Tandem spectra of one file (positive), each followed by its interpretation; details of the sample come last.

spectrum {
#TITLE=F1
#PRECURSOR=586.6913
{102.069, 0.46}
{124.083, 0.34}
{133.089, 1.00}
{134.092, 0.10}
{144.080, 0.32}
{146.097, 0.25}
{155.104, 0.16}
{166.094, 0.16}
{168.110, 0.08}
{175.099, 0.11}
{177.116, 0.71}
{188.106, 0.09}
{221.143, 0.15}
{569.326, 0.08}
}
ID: Small ions: 146.097 C10H12N+, 144.080 C10H10N+. Formula: undetermined. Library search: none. tR 331 s.

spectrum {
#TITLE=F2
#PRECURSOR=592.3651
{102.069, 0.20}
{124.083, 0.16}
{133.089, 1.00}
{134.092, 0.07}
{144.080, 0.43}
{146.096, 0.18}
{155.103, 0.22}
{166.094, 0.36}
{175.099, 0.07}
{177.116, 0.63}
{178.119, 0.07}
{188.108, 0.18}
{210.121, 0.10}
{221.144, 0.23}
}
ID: Small ions: 146.096 C10H12N+, 144.080 C10H10N+. Formula: undetermined. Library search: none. tR 332 s.

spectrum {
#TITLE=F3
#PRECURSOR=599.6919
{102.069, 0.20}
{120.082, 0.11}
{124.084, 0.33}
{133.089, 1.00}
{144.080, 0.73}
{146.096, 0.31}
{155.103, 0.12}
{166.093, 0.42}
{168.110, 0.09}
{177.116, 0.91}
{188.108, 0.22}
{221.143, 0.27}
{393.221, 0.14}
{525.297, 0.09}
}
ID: Small ions: 146.096 C10H12N+, 144.080 C10H10N+. Formula: undetermined. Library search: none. tR 332 s.

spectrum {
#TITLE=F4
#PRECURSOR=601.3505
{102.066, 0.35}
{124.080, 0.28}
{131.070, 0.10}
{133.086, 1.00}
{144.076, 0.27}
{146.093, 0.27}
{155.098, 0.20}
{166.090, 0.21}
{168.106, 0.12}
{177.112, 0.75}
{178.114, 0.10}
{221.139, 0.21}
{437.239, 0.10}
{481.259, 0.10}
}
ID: Small ions: 133.086 C6H13O3+. Formula: undetermined. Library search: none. tR 333 s.

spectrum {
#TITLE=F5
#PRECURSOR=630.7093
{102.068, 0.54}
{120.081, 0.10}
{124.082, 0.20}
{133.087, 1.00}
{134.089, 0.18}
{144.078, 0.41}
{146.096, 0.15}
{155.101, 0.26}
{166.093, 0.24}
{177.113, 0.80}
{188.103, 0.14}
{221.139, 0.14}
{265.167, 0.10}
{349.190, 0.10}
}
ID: Small ions: 146.096 C10H12N+, 120.081 C8H10N+. Formula: undetermined. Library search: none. tR 338 s.

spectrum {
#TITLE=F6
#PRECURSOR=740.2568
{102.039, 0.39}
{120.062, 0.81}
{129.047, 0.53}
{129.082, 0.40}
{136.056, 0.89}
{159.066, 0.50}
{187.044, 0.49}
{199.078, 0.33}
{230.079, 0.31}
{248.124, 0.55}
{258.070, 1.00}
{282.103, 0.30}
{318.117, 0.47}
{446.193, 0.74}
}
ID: Formula: undetermined. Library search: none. tR 341 s.

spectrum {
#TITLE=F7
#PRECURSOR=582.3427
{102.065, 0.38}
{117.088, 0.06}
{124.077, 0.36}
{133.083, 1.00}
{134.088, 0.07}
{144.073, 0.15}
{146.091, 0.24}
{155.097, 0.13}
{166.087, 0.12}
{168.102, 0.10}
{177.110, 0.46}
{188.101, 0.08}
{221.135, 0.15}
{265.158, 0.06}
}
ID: Small ions: 146.091 C5H12N3O2+, 102.065 C3H8N3O+. Formula: undetermined. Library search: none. tR 352 s.

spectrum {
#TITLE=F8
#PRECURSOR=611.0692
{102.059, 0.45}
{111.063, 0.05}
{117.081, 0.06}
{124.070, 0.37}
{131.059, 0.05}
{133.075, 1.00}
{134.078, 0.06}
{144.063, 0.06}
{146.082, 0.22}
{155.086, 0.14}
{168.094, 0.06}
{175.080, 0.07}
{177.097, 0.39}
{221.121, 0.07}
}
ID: Small ions: 155.086 C12H11+, 133.075 C8H9N2+. Formula: undetermined. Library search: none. tR 355 s.

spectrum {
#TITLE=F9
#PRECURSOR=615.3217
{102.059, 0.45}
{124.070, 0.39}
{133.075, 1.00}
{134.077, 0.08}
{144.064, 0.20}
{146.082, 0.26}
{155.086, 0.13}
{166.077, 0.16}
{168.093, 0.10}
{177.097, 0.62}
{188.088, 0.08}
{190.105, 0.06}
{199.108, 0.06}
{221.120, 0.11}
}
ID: Small ions: 155.086 C12H11+, 146.082 C6H12NO3+, 144.064 C6H10NO3+. Formula: undetermined. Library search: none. tR 355 s.

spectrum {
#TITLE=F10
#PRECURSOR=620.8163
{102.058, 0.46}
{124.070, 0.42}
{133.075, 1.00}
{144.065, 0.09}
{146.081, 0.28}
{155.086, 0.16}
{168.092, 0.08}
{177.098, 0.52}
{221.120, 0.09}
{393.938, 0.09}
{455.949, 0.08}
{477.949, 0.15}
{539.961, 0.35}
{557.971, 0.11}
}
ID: Small ions: 146.081 C6H12NO3+, 144.065 C6H10NO3+, 133.075 C8H9N2+. Formula: undetermined. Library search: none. tR 356 s.

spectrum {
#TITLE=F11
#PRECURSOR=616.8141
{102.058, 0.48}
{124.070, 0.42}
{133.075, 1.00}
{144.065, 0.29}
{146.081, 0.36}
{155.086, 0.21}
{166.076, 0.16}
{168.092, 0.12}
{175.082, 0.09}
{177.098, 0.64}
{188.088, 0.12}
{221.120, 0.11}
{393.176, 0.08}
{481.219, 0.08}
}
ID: Small ions: 155.086 C12H11+, 146.081 C6H12NO3+, 144.065 C6H10NO3+. Formula: undetermined. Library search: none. tR 356 s.

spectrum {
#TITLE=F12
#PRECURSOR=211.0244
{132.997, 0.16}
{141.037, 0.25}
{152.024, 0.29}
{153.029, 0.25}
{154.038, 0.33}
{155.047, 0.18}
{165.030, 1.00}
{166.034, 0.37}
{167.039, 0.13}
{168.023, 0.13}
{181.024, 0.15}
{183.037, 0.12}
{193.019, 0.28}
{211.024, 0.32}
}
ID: Formula: undetermined. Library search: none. tR 360 s.

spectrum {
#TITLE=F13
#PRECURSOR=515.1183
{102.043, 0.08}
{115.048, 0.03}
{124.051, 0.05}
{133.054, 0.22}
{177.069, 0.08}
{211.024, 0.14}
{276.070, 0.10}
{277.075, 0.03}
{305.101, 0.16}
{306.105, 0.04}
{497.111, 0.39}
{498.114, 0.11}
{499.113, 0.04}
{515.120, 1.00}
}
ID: Tentative formulas, best first: C21H22F3N4O6S+, score 0.08. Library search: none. tR 361 s.

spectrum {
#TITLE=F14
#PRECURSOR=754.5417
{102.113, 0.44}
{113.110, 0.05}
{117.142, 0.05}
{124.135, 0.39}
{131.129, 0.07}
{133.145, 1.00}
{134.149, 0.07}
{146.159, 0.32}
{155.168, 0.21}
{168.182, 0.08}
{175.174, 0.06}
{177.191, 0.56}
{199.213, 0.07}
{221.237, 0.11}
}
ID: Small ions: 133.145 C5H17N4+, 131.129 C5H15N4+. Formula: undetermined. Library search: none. tR 369 s.

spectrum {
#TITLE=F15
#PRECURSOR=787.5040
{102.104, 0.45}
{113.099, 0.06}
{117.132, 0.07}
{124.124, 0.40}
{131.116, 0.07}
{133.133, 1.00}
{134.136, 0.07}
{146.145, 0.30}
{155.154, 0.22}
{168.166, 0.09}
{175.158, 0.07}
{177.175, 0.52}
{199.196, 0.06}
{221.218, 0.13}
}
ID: Small ions: 155.154 C9H19N2+, 133.133 C6H17N2O+. Formula: undetermined. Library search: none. tR 370 s.

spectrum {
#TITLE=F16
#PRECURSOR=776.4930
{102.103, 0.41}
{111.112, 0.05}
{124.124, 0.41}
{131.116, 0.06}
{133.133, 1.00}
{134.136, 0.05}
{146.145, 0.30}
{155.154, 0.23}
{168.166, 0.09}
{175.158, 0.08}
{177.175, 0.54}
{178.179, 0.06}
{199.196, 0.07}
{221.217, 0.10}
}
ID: Small ions: 155.154 C9H19N2+, 133.133 C6H17N2O+, 102.103 C4H12N3+. Formula: undetermined. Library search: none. tR 371 s.

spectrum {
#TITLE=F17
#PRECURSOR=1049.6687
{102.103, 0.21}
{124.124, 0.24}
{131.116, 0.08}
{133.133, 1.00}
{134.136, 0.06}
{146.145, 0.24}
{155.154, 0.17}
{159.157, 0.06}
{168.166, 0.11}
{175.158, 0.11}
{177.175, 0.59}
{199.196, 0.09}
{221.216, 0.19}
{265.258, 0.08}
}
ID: Small ions: 155.154 C9H19N2+, 133.133 C6H17N2O+, 102.103 C4H12N3+. Formula: undetermined. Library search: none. tR 371 s.

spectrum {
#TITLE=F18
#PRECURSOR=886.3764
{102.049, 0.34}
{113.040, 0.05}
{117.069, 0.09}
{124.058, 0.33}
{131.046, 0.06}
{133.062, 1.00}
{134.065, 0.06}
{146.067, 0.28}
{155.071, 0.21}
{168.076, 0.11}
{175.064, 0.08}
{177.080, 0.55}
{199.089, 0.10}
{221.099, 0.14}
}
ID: Small ions: 155.071 C8H11O3+, 117.069 C9H9+. Formula: undetermined. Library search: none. tR 379 s.

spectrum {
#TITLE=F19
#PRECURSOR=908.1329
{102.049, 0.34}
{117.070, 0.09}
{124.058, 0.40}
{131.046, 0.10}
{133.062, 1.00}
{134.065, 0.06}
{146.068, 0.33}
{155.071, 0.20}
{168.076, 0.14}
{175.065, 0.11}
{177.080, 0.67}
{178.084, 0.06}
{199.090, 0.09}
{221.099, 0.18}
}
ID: Small ions: 155.071 C8H11O3+, 117.070 C9H9+. Formula: undetermined. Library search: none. tR 379 s.

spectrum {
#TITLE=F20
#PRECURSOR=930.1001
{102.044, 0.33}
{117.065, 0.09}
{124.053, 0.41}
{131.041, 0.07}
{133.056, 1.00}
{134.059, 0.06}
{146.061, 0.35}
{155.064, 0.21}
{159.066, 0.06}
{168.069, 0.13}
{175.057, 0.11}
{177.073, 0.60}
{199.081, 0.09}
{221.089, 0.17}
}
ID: Small ions: 117.065 C4H9N2O2+. Formula: undetermined. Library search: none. tR 380 s.

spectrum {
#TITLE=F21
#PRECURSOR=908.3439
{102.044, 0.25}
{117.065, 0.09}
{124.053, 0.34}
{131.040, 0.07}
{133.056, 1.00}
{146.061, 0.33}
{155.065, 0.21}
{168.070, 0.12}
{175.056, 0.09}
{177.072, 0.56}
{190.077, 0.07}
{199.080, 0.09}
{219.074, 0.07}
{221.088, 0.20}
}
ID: Small ions: 117.065 C4H9N2O2+. Formula: undetermined. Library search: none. tR 381 s.

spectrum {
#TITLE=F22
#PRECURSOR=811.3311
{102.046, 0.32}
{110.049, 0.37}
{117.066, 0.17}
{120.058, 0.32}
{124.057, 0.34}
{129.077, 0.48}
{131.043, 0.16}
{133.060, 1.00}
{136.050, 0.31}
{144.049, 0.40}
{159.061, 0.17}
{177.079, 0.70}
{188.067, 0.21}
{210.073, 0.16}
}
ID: Formula: undetermined. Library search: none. tR 391 s.

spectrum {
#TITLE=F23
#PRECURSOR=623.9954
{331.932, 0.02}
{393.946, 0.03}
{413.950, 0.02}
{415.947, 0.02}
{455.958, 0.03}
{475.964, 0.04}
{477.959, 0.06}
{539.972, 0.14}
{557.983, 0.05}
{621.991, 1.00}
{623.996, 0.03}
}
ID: Reads as inorganic or metal-containing ion. Confidence 0.80. tR 397 s.

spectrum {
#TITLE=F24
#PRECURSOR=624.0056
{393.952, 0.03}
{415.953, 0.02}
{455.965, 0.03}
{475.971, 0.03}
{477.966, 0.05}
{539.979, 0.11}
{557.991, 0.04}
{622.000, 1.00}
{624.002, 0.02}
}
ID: Reads as inorganic or metal-containing ion. Confidence 0.80. tR 408 s.

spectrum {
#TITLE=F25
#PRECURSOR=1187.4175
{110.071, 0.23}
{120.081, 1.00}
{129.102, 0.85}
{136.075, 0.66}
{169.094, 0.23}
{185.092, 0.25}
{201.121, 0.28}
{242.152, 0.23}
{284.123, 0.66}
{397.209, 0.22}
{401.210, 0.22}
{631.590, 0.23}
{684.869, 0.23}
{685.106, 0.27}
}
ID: Small ions: 129.102 C6H13N2O+, 120.081 C8H10N+. Formula: undetermined. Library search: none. tR 412 s.

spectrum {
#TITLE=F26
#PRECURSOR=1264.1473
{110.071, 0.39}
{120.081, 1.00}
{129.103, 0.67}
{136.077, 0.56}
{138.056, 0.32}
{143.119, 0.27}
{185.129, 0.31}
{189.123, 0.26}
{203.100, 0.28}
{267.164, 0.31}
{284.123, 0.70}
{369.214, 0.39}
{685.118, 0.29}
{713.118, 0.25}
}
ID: Small ions: 129.103 C6H13N2O+, 120.081 C8H10N+. Formula: undetermined. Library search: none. tR 413 s.

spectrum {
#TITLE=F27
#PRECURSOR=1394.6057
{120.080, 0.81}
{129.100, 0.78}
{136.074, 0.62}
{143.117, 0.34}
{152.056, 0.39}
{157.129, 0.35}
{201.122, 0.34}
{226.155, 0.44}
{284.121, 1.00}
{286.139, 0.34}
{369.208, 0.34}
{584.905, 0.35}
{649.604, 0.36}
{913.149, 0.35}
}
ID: Small ions: 120.080 C8H10N+. Formula: undetermined. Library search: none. tR 420 s.

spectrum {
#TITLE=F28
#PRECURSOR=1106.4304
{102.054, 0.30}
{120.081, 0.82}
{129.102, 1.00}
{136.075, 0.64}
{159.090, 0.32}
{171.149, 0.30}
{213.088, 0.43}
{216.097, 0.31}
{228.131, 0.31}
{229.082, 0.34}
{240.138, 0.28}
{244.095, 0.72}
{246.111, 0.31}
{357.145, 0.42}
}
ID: Small ions: 129.102 C6H13N2O+, 120.081 C8H10N+, 102.054 C4H8NO2+. Formula: undetermined. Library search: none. tR 422 s.

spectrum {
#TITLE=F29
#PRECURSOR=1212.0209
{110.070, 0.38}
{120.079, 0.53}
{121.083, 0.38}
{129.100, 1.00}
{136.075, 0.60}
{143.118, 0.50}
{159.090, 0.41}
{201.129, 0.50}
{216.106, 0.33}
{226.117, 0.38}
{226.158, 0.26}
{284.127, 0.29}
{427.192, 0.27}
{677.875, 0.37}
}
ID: Small ions: 143.118 C7H15N2O+, 110.070 C5H8N3+. Formula: undetermined. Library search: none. tR 423 s.

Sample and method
Species: Homo sapiens
Instrument: maXis
Method: aqueous extract, maXis
Material: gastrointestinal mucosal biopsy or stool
Project: Human dataset
